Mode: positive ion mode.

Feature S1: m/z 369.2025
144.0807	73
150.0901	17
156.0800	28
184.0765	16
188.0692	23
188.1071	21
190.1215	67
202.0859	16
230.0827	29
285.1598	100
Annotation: Low-mass fragments fit 144.0807 C10H10N+. Elutes at 66 s.

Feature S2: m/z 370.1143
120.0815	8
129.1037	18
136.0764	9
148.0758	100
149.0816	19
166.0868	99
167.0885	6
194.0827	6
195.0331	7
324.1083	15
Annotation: Precursor loses CH2O2 to 324.1083. Low-mass fragments fit 166.0868 C9H12NO2+, 136.0764 C8H10NO+, 120.0815 C8H10N+. Elutes at 182 s.

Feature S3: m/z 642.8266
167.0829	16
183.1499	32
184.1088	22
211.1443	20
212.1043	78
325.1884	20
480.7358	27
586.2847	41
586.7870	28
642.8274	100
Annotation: Unknown. Elutes at 202 s.

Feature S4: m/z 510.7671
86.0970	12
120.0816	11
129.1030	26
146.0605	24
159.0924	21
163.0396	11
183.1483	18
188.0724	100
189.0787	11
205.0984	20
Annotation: Low-mass fragments fit 159.0924 C10H11N2+, 86.0970 C5H12N+. Elutes at 244 s.

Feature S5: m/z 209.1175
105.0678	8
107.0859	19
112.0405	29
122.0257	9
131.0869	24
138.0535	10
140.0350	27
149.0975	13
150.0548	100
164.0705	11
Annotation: Best ion formula, uncertain: C12H17O3+. Some main peaks are unassigned, so the spectrum may be mixed. Elutes at 172 s.

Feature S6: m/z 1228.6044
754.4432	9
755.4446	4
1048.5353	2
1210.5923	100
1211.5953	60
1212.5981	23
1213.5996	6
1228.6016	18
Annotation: Ion C56H94NO28+, likely [M+H]+ of C56H93NO28; structure open. Elutes at 227 s.

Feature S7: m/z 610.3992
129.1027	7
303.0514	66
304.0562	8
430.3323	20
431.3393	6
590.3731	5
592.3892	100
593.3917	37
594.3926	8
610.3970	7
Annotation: Precursor loses H2O to 592.3892. Low-mass fragments fit 129.1027 C6H13N2O+. Elutes at 228 s.

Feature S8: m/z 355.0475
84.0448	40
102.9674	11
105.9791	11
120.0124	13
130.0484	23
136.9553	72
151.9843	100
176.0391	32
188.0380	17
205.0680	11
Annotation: Low-mass fragments fit 84.0448 C4H6NO+. Elutes at 221 s.

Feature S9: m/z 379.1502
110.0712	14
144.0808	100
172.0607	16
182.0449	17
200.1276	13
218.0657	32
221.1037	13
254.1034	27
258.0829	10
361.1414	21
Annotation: Low-mass fragments fit 172.0607 C7H10NO4+, 144.0808 C10H10N+, 110.0712 C5H8N3+. Elutes at 120 s.

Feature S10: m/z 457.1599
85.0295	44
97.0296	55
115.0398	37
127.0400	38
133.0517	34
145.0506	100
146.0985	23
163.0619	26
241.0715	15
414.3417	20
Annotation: Unknown. Elutes at 243 s.

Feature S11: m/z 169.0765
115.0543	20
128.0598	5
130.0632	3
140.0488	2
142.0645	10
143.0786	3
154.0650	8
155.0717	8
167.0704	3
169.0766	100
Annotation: The ion is C11H9N2+. A better scan would help confirm this. Elutes at 180 s.

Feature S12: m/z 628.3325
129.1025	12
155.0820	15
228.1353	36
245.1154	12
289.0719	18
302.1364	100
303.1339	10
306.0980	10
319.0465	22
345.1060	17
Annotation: Ion C27H46N7O10+, likely [M+H]+ of C27H45N7O10; structure open. A better scan would help confirm this. Elutes at 204 s.
Annotated peaks: 129.1025 C6H13N2O+; 155.0820 C7H11N2O2+; 228.1353 C10H18N3O3+; 245.1154 C11H13N6O+; 302.1364 C13H16N7O2+; 303.1339 C16H19N2O4+

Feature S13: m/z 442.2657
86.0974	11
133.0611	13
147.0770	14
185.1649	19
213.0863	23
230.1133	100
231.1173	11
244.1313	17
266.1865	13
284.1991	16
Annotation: Ion C20H36N5O6+, likely [M+H]+ of C20H35N5O6; structure open. Elutes at 59 s.
Annotated peaks: 86.0974 C5H12N+; 133.0611 C4H9N2O3+; 147.0770 C5H11N2O3+; 185.1649 C10H21N2O+; 213.0863 C9H13N2O4+; 230.1133 C9H16N3O4+; 266.1865 C14H24N3O2+
Possible structures for C20H35N5O6 [M+H]+ (probability): CCC(C)C(N)C(=O)NC(C(=O)N1CCCC1C(=O)NC(CC(N)=O)C(=O)O)C(C)C (in silico): 0.10; CC(C)CC(N)C(=O)NC(C(=O)N1CCCC1C(=O)NC(CC(N)=O)C(=O)O)C(C)C (in silico): 0.05; other: 0.85

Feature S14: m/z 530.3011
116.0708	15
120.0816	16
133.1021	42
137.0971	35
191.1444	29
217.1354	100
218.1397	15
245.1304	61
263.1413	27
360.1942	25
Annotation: Low-mass fragments fit 116.0708 C5H10NO2+. Elutes at 229 s.

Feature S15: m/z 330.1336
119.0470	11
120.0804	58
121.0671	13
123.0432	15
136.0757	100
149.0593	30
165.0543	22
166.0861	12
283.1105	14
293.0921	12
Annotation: [M+H]+ of C18H19NO5; a weak lead is O=C(O)C(Cc1ccccc1)NC(Cc1ccc(O)cc1)C(=O)O or something close to it. Elutes at 259 s.
Annotated peaks: 120.0804 C8H10N+; 123.0432 C7H7O2+; 136.0757 C8H10NO+; 149.0593 C9H9O2+; 165.0543 C9H9O3+; 166.0861 C9H12NO2+
Possible structures for C18H19NO5 [M+H]+ (probability): O=C(O)C(Cc1ccccc1)NC(Cc1ccc(O)cc1)C(=O)O: 0.32; Beta-phenyllactoyl-tyr-oh, O=C(NC(Cc1ccc(O)cc1)C(=O)O)C(O)Cc1ccccc1: 0.05; other: 0.63

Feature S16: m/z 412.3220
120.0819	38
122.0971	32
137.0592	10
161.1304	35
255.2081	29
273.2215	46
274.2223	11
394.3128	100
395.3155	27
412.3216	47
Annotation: Low-mass fragments fit 122.0971 C8H12N+. Elutes at 253 s.

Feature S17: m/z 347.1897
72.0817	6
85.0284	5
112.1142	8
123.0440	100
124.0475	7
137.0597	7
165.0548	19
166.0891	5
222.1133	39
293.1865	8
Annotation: Low-mass fragments fit 123.0440 C7H7O2+, 85.0284 C4H5O2+. Elutes at 104 s.

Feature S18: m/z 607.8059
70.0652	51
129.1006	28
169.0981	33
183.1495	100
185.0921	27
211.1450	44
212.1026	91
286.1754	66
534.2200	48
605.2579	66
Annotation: Low-mass fragments fit 70.0652 C4H8N+. Elutes at 255 s.

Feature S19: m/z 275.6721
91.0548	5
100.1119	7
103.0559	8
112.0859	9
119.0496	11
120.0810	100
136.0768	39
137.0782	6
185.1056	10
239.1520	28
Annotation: Unassigned. Elutes at 192 s.

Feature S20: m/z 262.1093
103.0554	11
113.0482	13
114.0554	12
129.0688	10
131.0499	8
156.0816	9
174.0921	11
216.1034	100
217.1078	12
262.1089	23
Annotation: Precursor loses CH2O2 to 216.1034. Low-mass fragments fit 114.0554 C5H8NO2+. Elutes at 221 s.

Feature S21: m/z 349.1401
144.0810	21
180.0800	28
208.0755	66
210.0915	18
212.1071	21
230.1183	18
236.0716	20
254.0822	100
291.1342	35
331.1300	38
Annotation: Ion C17H21N2O6+, likely [M+H]+ of C17H20N2O6; structure open. Elutes at 181 s.
Annotated peaks: 144.0810 C10H10N+; 180.0800 C13H10N+; 208.0755 C14H10NO+; 210.0915 C14H12NO+; 212.1071 C14H14NO+; 230.1183 C14H16NO2+; 236.0716 C15H10NO2+; 254.0822 C15H12NO3+ (loss of C2H9NO3); 291.1342 C15H19N2O4+ (loss of C2H2O2); 331.1300 C17H19N2O5+ (loss of H2O)

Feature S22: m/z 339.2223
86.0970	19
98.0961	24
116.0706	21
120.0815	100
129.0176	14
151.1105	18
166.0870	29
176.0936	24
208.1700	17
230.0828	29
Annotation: Low-mass fragments fit 120.0815 C8H10N+, 116.0706 C5H10NO2+, 98.0961 C6H12N+, 86.0970 C5H12N+. Elutes at 197 s.

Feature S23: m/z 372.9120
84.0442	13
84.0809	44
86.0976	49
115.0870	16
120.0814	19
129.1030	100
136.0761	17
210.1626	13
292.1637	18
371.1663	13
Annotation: Low-mass fragments fit 136.0761 C8H10NO+, 129.1030 C6H13N2O+, 120.0814 C8H10N+, 115.0870 C5H11N2O+, 84.0809 C5H10N+, 84.0442 C4H6NO+. Elutes at 206 s.

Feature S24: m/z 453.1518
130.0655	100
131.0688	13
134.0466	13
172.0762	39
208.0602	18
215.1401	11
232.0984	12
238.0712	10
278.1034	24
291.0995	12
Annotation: Ion C20H25N2O10+, likely [M+H]+ of C20H24N2O10; structure open. A better scan would help confirm this. Elutes at 110 s.
Annotated peaks: 130.0655 C9H8N+; 134.0466 C7H6N2O+•; 172.0762 C11H10NO+; 208.0602 C10H10NO4+; 215.1401 C10H19N2O3+; 238.0712 C11H12NO5+; 278.1034 C14H16NO5+
Possible structures for C20H24N2O10 [M+H]+ (probability): O=C(O)CC(NC(=O)Cc1cn(C2OC(CO)C(O)C(O)C2O)c2ccccc12)C(=O)O (in silico): 0.14; other: 0.86

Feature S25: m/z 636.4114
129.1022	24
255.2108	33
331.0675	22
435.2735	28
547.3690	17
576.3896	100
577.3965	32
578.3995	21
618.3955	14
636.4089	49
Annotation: Best ion formula, uncertain: C35H58NO9+. Elutes at 273 s.
Annotated peaks: 255.2108 C19H27+; 435.2735 C25H39O6+; 576.3896 C33H54NO7+ (loss of C2H4O2); 577.3965 C33H55NO7+•; 636.4089 C35H58NO9+ precursor

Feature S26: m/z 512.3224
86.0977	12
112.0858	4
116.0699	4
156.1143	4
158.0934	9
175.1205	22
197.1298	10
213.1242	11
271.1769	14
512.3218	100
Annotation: Unassigned. Elutes at 217 s.

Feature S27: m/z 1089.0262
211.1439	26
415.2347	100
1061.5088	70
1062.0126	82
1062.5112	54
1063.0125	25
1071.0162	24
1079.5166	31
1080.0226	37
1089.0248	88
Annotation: Precursor loses H2O to 1071.0162, HCN to 1062.0126. Elutes at 263 s.

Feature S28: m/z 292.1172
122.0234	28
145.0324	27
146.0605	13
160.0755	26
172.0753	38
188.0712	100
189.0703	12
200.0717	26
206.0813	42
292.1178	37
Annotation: Precursor loses C5H8O4 to 160.0755. Ranked ion formulas (unconfirmed): C15H18NO5+ 0.76. The first would be C15H17NO5 as [M+H]+. Under C15H18NO5+: fragments: 206.0813 C11H12NO3+, 200.0717 C12H10NO2+, 188.0712 C11H10NO2+, 172.0753 C11H10NO+, 160.0755 C10H10NO+, 146.0605 C9H8NO+, 122.0234 C6H4NO2+. Elutes at 57 s.

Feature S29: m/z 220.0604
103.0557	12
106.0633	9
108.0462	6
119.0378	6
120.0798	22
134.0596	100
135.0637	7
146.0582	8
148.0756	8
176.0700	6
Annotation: Best ion formula, uncertain: C11H10NO4+. Elutes at 58 s.
Annotated peaks: 134.0596 C8H8NO+ (loss of C3H2O3); 148.0756 C9H10NO+ (loss of C2O3); 176.0700 C10H10NO2+ (loss of CO2)

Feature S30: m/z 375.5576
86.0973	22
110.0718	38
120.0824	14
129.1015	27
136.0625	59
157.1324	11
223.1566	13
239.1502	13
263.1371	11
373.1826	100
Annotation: Not annotated. Elutes at 200 s.

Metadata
Source given for the study: food metagenome
MS platform: maXis
Sample metadata: extract: ethanol-water; material: food; method: C18 reverse phase, positive ESI, maXis Impact HD
Project: GFOP - Food - Plate1-26;28
Accession: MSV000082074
